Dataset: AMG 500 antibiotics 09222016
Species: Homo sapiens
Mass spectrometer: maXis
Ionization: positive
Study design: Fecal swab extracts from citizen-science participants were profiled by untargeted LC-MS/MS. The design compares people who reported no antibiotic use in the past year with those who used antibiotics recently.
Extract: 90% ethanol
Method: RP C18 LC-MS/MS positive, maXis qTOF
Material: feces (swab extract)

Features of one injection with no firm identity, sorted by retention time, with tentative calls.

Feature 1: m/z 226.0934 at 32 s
220.035	33
203.012	33
202.012	33
184.972	24
184.142	20
183.070	30
164.059	58
153.040	191	C5H5N4O2+ (loss of C3H7NO)
152.056	999	C5H6N5O+ (loss of C3H6O2)
135.030	79	C5H3N4O+ (loss of C3H9NO2)
129.976	28
128.945	12
110.038	40
93.073	33
81.075	26
75.044	38
Call: [M+H]+ of C8H11N5O3; best candidate, uncertain: Acyclovir, Nc1nc(O)c2ncn(COCCO)c2n1. The call may need more than this one scan. Estimated probability 0.65.
Candidates for C8H11N5O3 [M+H]+, with the chance of each: Acyclovir, Nc1nc(O)c2ncn(COCCO)c2n1: 65% | other: 35%

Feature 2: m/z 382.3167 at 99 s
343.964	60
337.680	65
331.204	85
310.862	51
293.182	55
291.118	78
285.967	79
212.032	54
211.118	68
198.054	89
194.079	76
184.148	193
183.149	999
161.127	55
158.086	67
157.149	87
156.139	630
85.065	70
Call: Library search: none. No formula scored well. Small ions: 156.139 C9H18NO+, 85.065 C5H9O+.

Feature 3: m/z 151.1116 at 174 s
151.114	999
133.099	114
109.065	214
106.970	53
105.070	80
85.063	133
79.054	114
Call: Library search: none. No formula scored well. Neutral losses: C3H6 to 109.065, C2H6O to 105.070. Small ions: 105.070 C8H9+, 79.054 C6H7+.
